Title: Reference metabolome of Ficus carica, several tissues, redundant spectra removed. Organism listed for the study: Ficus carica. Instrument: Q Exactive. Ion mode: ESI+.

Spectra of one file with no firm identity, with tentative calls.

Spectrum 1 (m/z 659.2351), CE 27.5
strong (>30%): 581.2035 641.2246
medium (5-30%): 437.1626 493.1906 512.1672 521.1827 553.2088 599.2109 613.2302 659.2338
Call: [M+H]+ of C34H34N4O10, probably Cc1c(CCC(=O)O)c2cc3[nH]c(cc4nc(cc5nc(cc1[nH]2)C(=O)C5(C)CC(=O)O)C(=O)C4(C)CC(=O)O)c(C)c3CCC(=O)O. Likely class: Tetrapyrroles and derivatives. Confidence 0.73.
Possible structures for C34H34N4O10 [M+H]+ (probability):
Cc1c(CCC(=O)O)c2cc3[nH]c(cc4nc(cc5nc(cc1[nH]2)C(=O)C5(C)CC(=O)O)C(=O)C4(C)CC(=O)O)c(C)c3CCC(=O)O 0.73
not listed 0.27
Peak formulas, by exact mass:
m/z 437.1626 C26H21N4O3+
m/z 493.1906 C31H27NO5+•
m/z 512.1672 C25H26N3O9+ (C9H9NO lost)
m/z 581.2035 C32H29N4O7+ (C2H6O3 lost)
m/z 613.2302 C33H33N4O8+ (CH2O2 lost)
m/z 641.2246 C34H33N4O9+ (H2O lost)
m/z 659.2338 C34H35N4O10+ (precursor)

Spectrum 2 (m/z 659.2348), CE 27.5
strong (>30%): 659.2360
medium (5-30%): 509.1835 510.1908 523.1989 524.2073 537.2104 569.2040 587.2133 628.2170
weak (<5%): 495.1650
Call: Formula candidates: C31H41ClN2NaO10+ 0.17.

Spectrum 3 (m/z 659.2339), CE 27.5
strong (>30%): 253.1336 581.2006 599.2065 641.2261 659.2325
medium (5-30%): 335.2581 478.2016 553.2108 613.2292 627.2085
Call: Tentatively Cc1c(CCC(=O)O)c2cc3[nH]c(cc4nc(cc5nc(cc1[nH]2)C(=O)C5(C)CC(=O)O)C(=O)C4(C)CC(=O)O)c(C)c3CCC(=O)O (C34H34N4O10, [M+H]+). Likely class: Tetrapyrroles and derivatives. Confidence 0.69.
Possible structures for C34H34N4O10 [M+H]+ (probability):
Cc1c(CCC(=O)O)c2cc3[nH]c(cc4nc(cc5nc(cc1[nH]2)C(=O)C5(C)CC(=O)O)C(=O)C4(C)CC(=O)O)c(C)c3CCC(=O)O 0.69
not listed 0.31
Peak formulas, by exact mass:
m/z 253.1336 C16H17N2O+
m/z 478.2016 C31H28NO4+ (C3H7N3O6 lost)
m/z 581.2006 C29H31N3O10+•
m/z 613.2292 C33H33N4O8+ (CH2O2 lost)
m/z 627.2085 C33H31N4O9+ (CH4O lost)
m/z 641.2261 C34H33N4O9+ (H2O lost)
m/z 659.2325 C34H35N4O10+ (precursor)

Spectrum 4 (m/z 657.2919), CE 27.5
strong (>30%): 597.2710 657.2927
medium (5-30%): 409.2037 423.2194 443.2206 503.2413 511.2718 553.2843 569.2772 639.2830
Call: Tentatively Cc1c2[nH]c(c1CCC(=O)O)C=c1[nH]c(c(CCC(=O)O)c1C)=Cc1[nH]c(c(CCC(=O)O)c1C)C=c1[nH]c(c(CCC(=O)O)c1C)=C2 or a related isomer (C36H40N4O8, [M+H]+). Likely class: Tetrapyrroles and derivatives. Confidence 0.51.
Possible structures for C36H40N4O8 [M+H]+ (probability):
Cc1c2[nH]c(c1CCC(=O)O)C=c1[nH]c(c(CCC(=O)O)c1C)=Cc1[nH]c(c(CCC(=O)O)c1C)C=c1[nH]c(c(CCC(=O)O)c1C)=C2 0.19
Cc1c2[nH]c(c1CCC(=O)O)C=c1[nH]c(c(CCC(=O)O)c1C)=Cc1[nH]c(c(C)c1CCC(=O)O)C=c1[nH]c(c(CCC(=O)O)c1C)=C2 0.09
Cc1c2[nH]c(c1CCC(=O)O)C=c1[nH]c(c(CCC(=O)O)c1C)=Cc1[nH]c(c(C)c1CCC(=O)O)C=c1[nH]c(c(C)c1CCC(=O)O)=C2 0.04
not listed 0.68
Peak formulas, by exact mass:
m/z 409.2037 C26H25N4O+
m/z 423.2194 C27H27N4O+
m/z 443.2206 C27H29N3O3+•
m/z 503.2413 C26H35N2O8+ (C10H6N2 lost)
m/z 511.2718 C31H35N4O3+ (C5H6O5 lost)
m/z 553.2843 C35H39NO5+•
m/z 569.2772 C33H37N4O5+ (C3H4O3 lost)
m/z 597.2710 C34H37N4O6+ (C2H4O2 lost)
m/z 639.2830 C36H39N4O7+ (H2O lost)
m/z 657.2927 C36H41N4O8+ (precursor)

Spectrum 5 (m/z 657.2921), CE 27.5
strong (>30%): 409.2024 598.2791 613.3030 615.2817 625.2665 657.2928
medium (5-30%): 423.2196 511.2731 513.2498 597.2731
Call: Neutral losses: CH4O to 625.2665, C2H2O to 615.2817, CO2 to 613.3030, C2H4O2 to 597.2731. Formula candidates: C36H41N4O8+ 0.10.

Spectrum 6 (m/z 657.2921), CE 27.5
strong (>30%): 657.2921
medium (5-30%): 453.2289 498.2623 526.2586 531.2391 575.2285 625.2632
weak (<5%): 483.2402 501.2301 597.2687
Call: Ion formula probably C36H41N4O8+. Likely class: Tetrapyrroles and derivatives. Confidence 0.60.
Possible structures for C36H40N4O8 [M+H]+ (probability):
Cc1c2[nH]c(c1CCC(=O)O)C=c1[nH]c(c(CCC(=O)O)c1C)=Cc1[nH]c(c(CCC(=O)O)c1C)C=c1[nH]c(c(CCC(=O)O)c1C)=C2 0.20
not listed 0.80
Peak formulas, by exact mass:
m/z 501.2301 C34H31NO3+•
m/z 575.2285 C34H31N4O5+ (C2H10O3 lost)
m/z 657.2921 C36H41N4O8+ (precursor)

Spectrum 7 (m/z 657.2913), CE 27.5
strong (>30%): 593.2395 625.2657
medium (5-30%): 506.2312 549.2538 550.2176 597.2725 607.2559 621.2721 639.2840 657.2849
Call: Neutral losses: CH4O to 625.2657, 2 H2O to 621.2721, C2H4O2 to 597.2725.

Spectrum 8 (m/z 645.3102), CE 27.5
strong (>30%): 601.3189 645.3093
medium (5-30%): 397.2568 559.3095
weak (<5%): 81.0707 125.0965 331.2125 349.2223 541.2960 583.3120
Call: Neutral losses: C3H2O3 to 559.3095. By mass alone: 125.0965 C8H13O+.

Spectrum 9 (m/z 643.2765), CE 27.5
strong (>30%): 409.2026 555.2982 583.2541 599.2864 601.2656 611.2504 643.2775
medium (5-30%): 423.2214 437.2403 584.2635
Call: Ion formula probably C35H39N4O8+. Confidence 0.83.
Peak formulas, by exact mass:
m/z 423.2214 C29H29NO2+•
m/z 555.2982 C33H39N4O4+ (C2O4 lost)
m/z 599.2864 C34H39N4O6+ (CO2 lost)
m/z 601.2656 C33H37N4O7+ (C2H2O lost)
m/z 611.2504 C34H35N4O7+ (CH4O lost)
m/z 643.2775 C35H39N4O8+ (precursor)

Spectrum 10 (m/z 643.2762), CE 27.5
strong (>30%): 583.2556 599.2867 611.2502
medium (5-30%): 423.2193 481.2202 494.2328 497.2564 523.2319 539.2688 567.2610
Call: Ion formula probably C35H39N4O8+. This spectrum alone may not be enough to confirm it. Confidence 0.67.
Peak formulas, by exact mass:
m/z 423.2193 C27H27N4O+
m/z 481.2202 C26H31N3O6+•
m/z 494.2328 C32H32NO4+ (C3H7N3O4 lost)
m/z 497.2564 C30H33N4O3+ (C5H6O5 lost)
m/z 539.2688 C34H37NO5+•
m/z 567.2610 C33H35N4O5+ (C2H4O3 lost)
m/z 583.2556 C33H35N4O6+ (C2H4O2 lost)
m/z 599.2867 C34H39N4O6+ (CO2 lost)
m/z 611.2502 C34H35N4O7+ (CH4O lost)

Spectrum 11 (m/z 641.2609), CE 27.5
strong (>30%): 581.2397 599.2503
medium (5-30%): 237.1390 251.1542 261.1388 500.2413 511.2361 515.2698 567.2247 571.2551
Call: Neutral losses: C2H2O to 599.2503, C2H4O2 to 581.2397. Formula candidates: C35H37N4O8+ 0.11.

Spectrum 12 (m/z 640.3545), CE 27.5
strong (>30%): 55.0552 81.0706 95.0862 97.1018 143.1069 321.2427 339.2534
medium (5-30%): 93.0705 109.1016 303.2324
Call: C29H54NO14+; most likely C29H50O14 as [M+NH4]+. No structure assigned. Confidence 0.84.
Peak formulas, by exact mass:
m/z 55.0552 C4H7+
m/z 81.0706 C6H9+
m/z 93.0705 C7H9+
m/z 95.0862 C7H11+
m/z 97.1018 C7H13+
m/z 109.1016 C8H13+
m/z 143.1069 C8H15O2+
m/z 303.2324 C20H31O2+
m/z 321.2427 C20H33O3+
m/z 339.2534 C20H35O4+

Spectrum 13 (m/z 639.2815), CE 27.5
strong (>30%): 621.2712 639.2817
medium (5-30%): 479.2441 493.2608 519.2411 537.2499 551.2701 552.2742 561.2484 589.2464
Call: C36H39N4O7+; most likely C36H38N4O7 as [M+H]+. No structure assigned. Confidence 0.80.
Possible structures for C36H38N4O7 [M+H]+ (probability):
C=Cc1c2[nH]c(c1C)C=C1NC(=C3c4[nH]c(c(CO)c4C(=O)C3C(=O)OC)C=c3[nH]c(c(C=O)c3CC)=C2)C(CCC(=O)OC)C1C 0.20
C=Cc1c2[nH]c(c1CO)C=C1NC(=C3c4[nH]c(c(C)c4C(=O)C3C(=O)OC)C=c3[nH]c(c(C=O)c3CC)=C2)C(CCC(=O)OC)C1C 0.14
not listed 0.66
Peak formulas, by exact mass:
m/z 519.2411 C32H31N4O3+ (C4H8O4 lost)
m/z 537.2499 C32H33N4O4+ (C4H6O3 lost)
m/z 561.2484 C31H35N3O7+•
m/z 589.2464 C35H33N4O5+ (CH6O2 lost)
m/z 621.2712 C36H37N4O6+ (H2O lost)
m/z 639.2817 C36H39N4O7+ (precursor)

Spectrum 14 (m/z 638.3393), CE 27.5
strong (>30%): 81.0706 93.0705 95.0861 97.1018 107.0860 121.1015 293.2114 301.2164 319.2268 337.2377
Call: By mass alone: 121.1015 C9H13+, 107.0860 C8H11+, 97.1018 C7H13+, 95.0861 C7H11+, 93.0705 C7H9+. Formula candidates: C29H52NO14+ 0.43.

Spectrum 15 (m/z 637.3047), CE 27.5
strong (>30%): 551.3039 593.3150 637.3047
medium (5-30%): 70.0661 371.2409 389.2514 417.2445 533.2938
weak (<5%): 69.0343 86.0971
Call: Neutral losses: CO2 to 593.3150, C3H2O3 to 551.3039.

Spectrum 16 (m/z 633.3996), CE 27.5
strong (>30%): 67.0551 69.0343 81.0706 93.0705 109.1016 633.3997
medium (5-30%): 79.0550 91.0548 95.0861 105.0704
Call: By mass alone: 109.1016 C8H13+, 105.0704 C8H9+, 95.0861 C7H11+, 93.0705 C7H9+, 91.0548 C7H7+. Often a marker: 91.0548 (benzyl or tropylium); isomers are possible.

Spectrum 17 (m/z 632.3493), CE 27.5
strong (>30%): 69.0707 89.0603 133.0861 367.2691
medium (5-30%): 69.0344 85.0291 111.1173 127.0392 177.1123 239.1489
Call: By mass alone: 133.0861 C6H13O3+, 127.0392 C6H7O3+, 111.1173 C8H15+, 89.0603 C4H9O2+, 85.0291 C4H5O2+. Often a marker: 133.0861 (polyethylene glycol unit), 89.0603 (polyethylene glycol unit); isomers are possible.

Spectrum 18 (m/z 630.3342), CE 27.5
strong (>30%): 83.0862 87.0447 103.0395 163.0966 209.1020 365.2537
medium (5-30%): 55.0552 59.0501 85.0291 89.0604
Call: By mass alone: 163.0966 C7H15O4+, 103.0395 C4H7O3+, 89.0604 C4H9O2+, 87.0447 C4H7O2+, 85.0291 C4H5O2+. Often a marker: 89.0604 (polyethylene glycol unit); isomers are possible.

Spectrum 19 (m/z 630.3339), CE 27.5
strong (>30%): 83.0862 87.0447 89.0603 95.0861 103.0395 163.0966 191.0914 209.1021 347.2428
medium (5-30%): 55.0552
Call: Formula candidates: C27H52NO15+ 0.75. If C27H52NO15+: fragments: 347.2428 C18H35O6+, 209.1021 C8H17O6+, 191.0914 C8H15O5+, 163.0966 C7H15O4+, 103.0395 C4H7O3+, 95.0861 C7H11+, 89.0603 C4H9O2+, 87.0447 C4H7O2+, 83.0862 C6H11+, 55.0552 C4H7+.

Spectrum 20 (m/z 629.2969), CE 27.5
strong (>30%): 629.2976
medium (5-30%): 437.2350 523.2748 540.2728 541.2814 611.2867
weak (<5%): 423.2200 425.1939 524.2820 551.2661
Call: C35H41N4O7+; most likely C35H40N4O7 as [M+H]+. No structure assigned. Likely class: Tetrapyrroles and derivatives. Confidence 0.81.
Possible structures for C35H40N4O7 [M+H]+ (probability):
CCC1c2cc3[nH]c4c(c5nc(cc6[nH]c(cc(n2)C1C)c(=C(C)O)c6C)C(C)C5CCC(=O)O)C(O)(C(=O)OC)C(O)=c4c3C 0.07
COC(=O)CCC1c2nc(cc3[nH]c(cc4nc(cc5[nH]c(c2C(=O)C(=O)OC)c(C(=O)OC)c5C)C(C)C4C)c(C)c3C)C1C 0.04
not listed 0.89
Peak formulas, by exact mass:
m/z 437.2350 C28H29N4O+ (C7H12O6 lost)
m/z 524.2820 C34H38NO4+ (CH3N3O3 lost)
m/z 540.2728 C29H38N3O7+ (C6H3N lost)
m/z 541.2814 C32H37N4O4+ (C3H4O3 lost)
m/z 551.2661 C33H35N4O4+ (C2H6O3 lost)
m/z 611.2867 C35H39N4O6+ (H2O lost)
m/z 629.2976 C35H41N4O7+ (precursor)

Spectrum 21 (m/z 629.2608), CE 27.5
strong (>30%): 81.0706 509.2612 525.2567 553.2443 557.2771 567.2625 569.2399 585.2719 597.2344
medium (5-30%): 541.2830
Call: Neutral losses: CH4O to 597.2344, CO2 to 585.2719, C2H4O2 to 569.2399.

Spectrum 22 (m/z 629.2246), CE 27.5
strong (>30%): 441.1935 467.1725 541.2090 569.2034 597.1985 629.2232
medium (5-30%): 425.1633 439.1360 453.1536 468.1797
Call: Ion formula probably C33H33N4O9+. Confidence 0.59.
Peak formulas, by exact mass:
m/z 425.1633 C27H23NO4+•
m/z 441.1935 C26H25N4O3+ (C7H8O6 lost)
m/z 453.1536 C23H23N3O7+•
m/z 467.1725 C27H23N4O4+ (C6H10O5 lost)
m/z 541.2090 C30H29N4O6+ (C3H4O3 lost)
m/z 569.2034 C31H29N4O7+ (C2H4O2 lost)
m/z 597.1985 C32H29N4O8+ (CH4O lost)
m/z 629.2232 C33H33N4O9+ (precursor)

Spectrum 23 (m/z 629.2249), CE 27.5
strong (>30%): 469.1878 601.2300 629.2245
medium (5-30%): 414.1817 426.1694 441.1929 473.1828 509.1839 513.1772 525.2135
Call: Neutral losses: CO to 601.2300. Formula candidates: C33H33N4O9+ 0.10.

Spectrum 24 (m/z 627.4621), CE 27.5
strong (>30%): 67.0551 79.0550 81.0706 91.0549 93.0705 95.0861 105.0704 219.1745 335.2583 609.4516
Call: Ion formula probably C39H63O6+.
Peak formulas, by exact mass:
m/z 67.0551 C5H7+
m/z 79.0550 C6H7+
m/z 81.0706 C6H9+
m/z 91.0549 C7H7+
m/z 93.0705 C7H9+
m/z 95.0861 C7H11+
m/z 105.0704 C8H9+
m/z 219.1745 C15H23O+
m/z 335.2583 C21H35O3+
m/z 609.4516 C39H61O5+ (H2O lost)

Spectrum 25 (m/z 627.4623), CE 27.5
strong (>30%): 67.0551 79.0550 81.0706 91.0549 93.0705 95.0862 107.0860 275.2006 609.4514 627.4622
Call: Ion formula probably C39H63O6+.
Peak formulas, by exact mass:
m/z 67.0551 C5H7+
m/z 79.0550 C6H7+
m/z 81.0706 C6H9+
m/z 91.0549 C7H7+
m/z 93.0705 C7H9+
m/z 95.0862 C7H11+
m/z 107.0860 C8H11+
m/z 275.2006 C18H27O2+
m/z 609.4514 C39H61O5+ (H2O lost)
m/z 627.4622 C39H63O6+ (precursor)

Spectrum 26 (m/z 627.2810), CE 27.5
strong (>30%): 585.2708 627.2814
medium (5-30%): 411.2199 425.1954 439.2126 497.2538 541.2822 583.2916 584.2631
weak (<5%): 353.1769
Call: Neutral losses: C2H2O to 585.2708, CO2 to 583.2916, C3H2O3 to 541.2822.

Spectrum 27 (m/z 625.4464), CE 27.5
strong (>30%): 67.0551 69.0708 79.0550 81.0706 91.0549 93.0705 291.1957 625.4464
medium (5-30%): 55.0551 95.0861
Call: Ion formula probably C39H61O6+. Confidence 0.56.
Peak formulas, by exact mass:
m/z 55.0551 C4H7+
m/z 67.0551 C5H7+
m/z 69.0708 C5H9+
m/z 79.0550 C6H7+
m/z 81.0706 C6H9+
m/z 91.0549 C7H7+
m/z 93.0705 C7H9+
m/z 95.0861 C7H11+
m/z 291.1957 C18H27O3+
m/z 625.4464 C39H61O6+ (precursor)

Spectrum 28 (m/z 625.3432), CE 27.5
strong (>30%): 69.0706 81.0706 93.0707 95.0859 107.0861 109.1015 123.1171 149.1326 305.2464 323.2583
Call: By mass alone: 149.1326 C11H17+, 123.1171 C9H15+, 109.1015 C8H13+, 107.0861 C8H11+, 95.0859 C7H11+.

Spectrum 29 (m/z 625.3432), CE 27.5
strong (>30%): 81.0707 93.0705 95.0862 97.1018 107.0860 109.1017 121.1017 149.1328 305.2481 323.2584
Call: By mass alone: 149.1328 C11H17+, 121.1017 C9H13+, 109.1017 C8H13+, 107.0860 C8H11+, 97.1018 C7H13+, 95.0862 C7H11+, 93.0705 C7H9+.

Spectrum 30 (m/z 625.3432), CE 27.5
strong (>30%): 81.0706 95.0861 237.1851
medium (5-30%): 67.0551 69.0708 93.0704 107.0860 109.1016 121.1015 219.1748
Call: By mass alone: 121.1015 C9H13+, 109.1016 C8H13+, 107.0860 C8H11+, 95.0861 C7H11+, 93.0704 C7H9+.

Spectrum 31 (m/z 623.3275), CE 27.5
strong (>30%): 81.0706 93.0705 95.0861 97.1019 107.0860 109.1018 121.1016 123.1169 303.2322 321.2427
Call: By mass alone: 123.1169 C9H15+, 121.1016 C9H13+, 109.1018 C8H13+, 107.0860 C8H11+, 97.1019 C7H13+, 95.0861 C7H11+, 93.0705 C7H9+.

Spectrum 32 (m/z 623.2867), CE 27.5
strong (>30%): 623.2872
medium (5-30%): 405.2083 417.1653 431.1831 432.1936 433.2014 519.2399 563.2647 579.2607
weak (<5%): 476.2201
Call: Ion formula probably C36H39N4O6+. Confidence 0.51.
Peak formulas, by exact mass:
m/z 405.2083 C27H25N4+
m/z 417.1653 C33H21+
m/z 432.1936 C25H26N3O4+ (C11H13NO2 lost)
m/z 433.2014 C27H29O5+ (C9H10N4O lost)
m/z 519.2399 C32H31N4O3+ (C4H8O3 lost)
m/z 563.2647 C34H35N4O4+ (C2H4O2 lost)
m/z 579.2607 C34H35N4O5+ (C2H4O lost)
m/z 623.2872 C36H39N4O6+ (precursor)

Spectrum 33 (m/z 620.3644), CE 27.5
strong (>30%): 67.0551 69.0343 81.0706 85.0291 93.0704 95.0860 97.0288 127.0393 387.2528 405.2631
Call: Tentatively CCC=CCC=CCC=CCCCCCCCC(=O)OCC1OC(CO)(OC2OC(CO)C(O)C(O)C2O)C(O)C1O or a related isomer (C30H50O12, [M+NH4]+). Confidence 0.51.
Possible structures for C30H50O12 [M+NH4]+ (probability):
CCC=CCC=CCC=CCCCCCCCC(=O)OCC1OC(CO)(OC2OC(CO)C(O)C(O)C2O)C(O)C1O 0.07
CCC=CCC=CCC=CCCCCCCCC(=O)OCC1OC(OC2(CO)OC(CO)C(O)C2O)C(O)C(O)C1O 0.07
CCC=CCC=CCC=CCCCCCCCC(=O)OCC1(OC2OC(CO)C(O)C(O)C2O)OC(CO)C(O)C1O 0.07
not listed 0.79
Peak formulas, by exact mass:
m/z 67.0551 C5H7+
m/z 69.0343 C4H5O+
m/z 81.0706 C6H9+
m/z 85.0291 C4H5O2+
m/z 93.0704 C7H9+
m/z 95.0860 C7H11+
m/z 97.0288 C5H5O2+
m/z 127.0393 C6H7O3+

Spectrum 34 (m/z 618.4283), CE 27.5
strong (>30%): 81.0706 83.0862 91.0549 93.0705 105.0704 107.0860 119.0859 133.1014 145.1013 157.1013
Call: By mass alone: 157.1013 C12H13+, 145.1013 C11H13+, 133.1014 C10H13+, 119.0859 C9H11+, 107.0860 C8H11+, 105.0704 C8H9+, 93.0705 C7H9+, 91.0549 C7H7+. Often a marker: 91.0549 (benzyl or tropylium); isomers are possible.
